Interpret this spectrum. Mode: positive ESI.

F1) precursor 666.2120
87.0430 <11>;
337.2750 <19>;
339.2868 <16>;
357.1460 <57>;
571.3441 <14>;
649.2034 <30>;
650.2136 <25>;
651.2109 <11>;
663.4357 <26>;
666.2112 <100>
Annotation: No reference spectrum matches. No formula scored well. Low-mass fragments fit 87.0430 C4H7O2+. Retention time: 5.3 min.

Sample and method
Organism: Homo sapiens
Acquired on: maXis
Study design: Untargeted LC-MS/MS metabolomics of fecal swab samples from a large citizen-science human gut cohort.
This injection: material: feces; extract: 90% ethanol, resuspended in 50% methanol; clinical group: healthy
Dataset: AmericanGut3K dataset
Tags: Fecal
MassIVE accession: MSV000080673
